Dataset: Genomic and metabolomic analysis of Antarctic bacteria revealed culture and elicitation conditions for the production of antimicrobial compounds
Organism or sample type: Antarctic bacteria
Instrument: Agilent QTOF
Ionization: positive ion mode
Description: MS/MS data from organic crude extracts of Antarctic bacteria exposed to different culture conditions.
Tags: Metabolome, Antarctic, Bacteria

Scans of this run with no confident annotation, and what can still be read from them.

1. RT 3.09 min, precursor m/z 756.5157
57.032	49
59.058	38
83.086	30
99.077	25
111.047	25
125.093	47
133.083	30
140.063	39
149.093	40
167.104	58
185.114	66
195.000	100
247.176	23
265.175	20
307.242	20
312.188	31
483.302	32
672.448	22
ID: Ion formula probably C41H75NO9P+. This scan alone may not settle the call.
Peaks: m/z 483.302 C23H48O8P+; m/z 307.242 C23H31+; m/z 83.086 C6H11+; m/z 57.032 C3H5O+

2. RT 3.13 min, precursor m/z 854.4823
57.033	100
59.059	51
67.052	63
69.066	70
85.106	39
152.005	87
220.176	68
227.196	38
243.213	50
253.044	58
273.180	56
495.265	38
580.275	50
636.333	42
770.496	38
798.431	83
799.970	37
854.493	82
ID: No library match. Formula: undetermined. Small ions: 59.059 C2H7N2+, 57.033 C3H5O+.

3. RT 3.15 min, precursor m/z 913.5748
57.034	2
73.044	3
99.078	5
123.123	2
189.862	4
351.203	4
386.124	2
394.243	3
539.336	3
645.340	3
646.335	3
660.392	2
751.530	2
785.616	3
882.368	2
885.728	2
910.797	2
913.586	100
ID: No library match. Formula: undetermined. Small ions: 57.034 C3H5O+.

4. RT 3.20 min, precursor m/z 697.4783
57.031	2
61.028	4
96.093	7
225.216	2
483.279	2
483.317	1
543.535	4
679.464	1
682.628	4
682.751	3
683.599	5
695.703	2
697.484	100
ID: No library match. Formula: undetermined. Mass differences fit H2O to 679.464. Small ions: 61.028 C2H5O2+.

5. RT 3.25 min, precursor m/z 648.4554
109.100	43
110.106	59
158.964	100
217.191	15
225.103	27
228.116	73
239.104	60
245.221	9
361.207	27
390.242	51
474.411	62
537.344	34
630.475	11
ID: Ion formula probably C34H67NO8P+. This scan alone may not settle the call.
Peaks: m/z 474.411 C27H56NO5+; m/z 390.242 C19H37NO5P+; m/z 109.100 C8H13+
Ranked candidates for C34H66NO8P [M+H]+: CCCCCCCCC=CCCCCCCCCCCCC(=O)NCCOP(=O)(O)OCC(O)COC(=O)CCCCCC (0.29); not listed (0.71)

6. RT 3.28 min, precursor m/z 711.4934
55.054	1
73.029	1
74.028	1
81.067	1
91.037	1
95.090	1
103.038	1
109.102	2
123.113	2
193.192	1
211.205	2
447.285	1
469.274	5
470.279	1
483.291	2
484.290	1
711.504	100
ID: Ion formula probably C42H67N2O7+. Another ion of the same compound would help confirm this.

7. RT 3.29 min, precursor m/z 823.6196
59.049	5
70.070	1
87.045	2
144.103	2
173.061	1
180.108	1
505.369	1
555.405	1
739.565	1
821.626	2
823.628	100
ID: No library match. Formula: undetermined. Small ions: 144.103 C7H14NO2+, 87.045 C4H7O2+, 59.049 C3H7O+.

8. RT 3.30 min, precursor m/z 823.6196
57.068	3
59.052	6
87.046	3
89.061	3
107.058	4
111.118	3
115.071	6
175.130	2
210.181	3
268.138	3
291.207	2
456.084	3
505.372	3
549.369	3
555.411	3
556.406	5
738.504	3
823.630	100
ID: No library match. Formula: undetermined. Small ions: 89.061 C4H9O2+, 57.068 C4H9+. Possible markers: 89.061 (polyethylene glycol unit).

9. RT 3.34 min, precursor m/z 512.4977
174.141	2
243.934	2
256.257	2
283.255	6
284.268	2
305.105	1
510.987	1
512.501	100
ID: Ion formula probably C32H66NO3+. This scan alone may not settle the call.

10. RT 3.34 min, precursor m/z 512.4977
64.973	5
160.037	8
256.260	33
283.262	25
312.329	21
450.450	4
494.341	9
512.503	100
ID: Ion formula probably C32H66NO3+. This scan alone may not settle the call.
Peaks: m/z 512.503 C32H66NO3+ (precursor); m/z 283.262 C18H35O2+; m/z 256.260 C16H34NO+

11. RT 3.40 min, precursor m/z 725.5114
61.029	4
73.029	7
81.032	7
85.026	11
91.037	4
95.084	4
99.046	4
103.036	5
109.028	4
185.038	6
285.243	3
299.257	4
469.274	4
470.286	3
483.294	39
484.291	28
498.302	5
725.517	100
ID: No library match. Formula: undetermined. Small ions: 91.037 C3H7O3+, 73.029 C3H5O2+, 61.029 C2H5O2+.

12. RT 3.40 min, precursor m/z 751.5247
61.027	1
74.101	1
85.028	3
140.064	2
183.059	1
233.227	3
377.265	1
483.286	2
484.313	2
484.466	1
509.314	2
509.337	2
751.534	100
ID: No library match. Formula: undetermined. Small ions: 85.028 C4H5O2+, 61.027 C2H5O2+.

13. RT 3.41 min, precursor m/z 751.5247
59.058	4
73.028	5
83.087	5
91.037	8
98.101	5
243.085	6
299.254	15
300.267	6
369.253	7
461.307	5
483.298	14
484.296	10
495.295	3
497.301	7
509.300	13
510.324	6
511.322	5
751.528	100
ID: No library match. Formula: undetermined. Small ions: 91.037 C3H7O3+, 73.028 C3H5O2+.

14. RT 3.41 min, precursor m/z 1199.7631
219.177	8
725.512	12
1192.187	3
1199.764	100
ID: [M+Na]+ of C73H108O12; best candidate, uncertain: Antioxidant 1010, CC(C)(C)c1cc(CCC(=O)OCC(COC(=O)CCc2cc(C(C)(C)C)c(O)c(C(C)(C)C)c2)(COC(=O)CCc2cc(C(C)(C)C)c(O)c(C(C)(C)C)c2)COC(=O)CCc2cc(C(C)(C)C)c(O)c(C(C)(C)C)c2)cc(C(C)(C)C)c1O.
Ranked candidates for C73H108O12 [M+Na]+: Antioxidant 1010, CC(C)(C)c1cc(CCC(=O)OCC(COC(=O)CCc2cc(C(C)(C)C)c(O)c(C(C)(C)C)c2)(COC(=O)CCc2cc(C(C)(C)C)c(O)c(C(C)(C)C)c2)COC(=O)CCc2cc(C(C)(C)C)c(O)c(C(C)(C)C)c2)cc(C(C)(C)C)c1O (0.63); not listed (0.37)

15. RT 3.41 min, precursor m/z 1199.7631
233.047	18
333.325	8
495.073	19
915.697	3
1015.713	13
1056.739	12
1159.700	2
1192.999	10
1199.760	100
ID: [M+Na]+ of C73H108O12, probably Antioxidant 1010, CC(C)(C)c1cc(CCC(=O)OCC(COC(=O)CCc2cc(C(C)(C)C)c(O)c(C(C)(C)C)c2)(COC(=O)CCc2cc(C(C)(C)C)c(O)c(C(C)(C)C)c2)COC(=O)CCc2cc(C(C)(C)C)c(O)c(C(C)(C)C)c2)cc(C(C)(C)C)c1O. This scan alone may not settle the call.
Peaks: m/z 1199.760 C73H108NaO12+ (precursor); m/z 233.047 C5H13O10+
Ranked candidates for C73H108O12 [M+Na]+: Antioxidant 1010, CC(C)(C)c1cc(CCC(=O)OCC(COC(=O)CCc2cc(C(C)(C)C)c(O)c(C(C)(C)C)c2)(COC(=O)CCc2cc(C(C)(C)C)c(O)c(C(C)(C)C)c2)COC(=O)CCc2cc(C(C)(C)C)c(O)c(C(C)(C)C)c2)cc(C(C)(C)C)c1O (0.83); not listed (0.17)
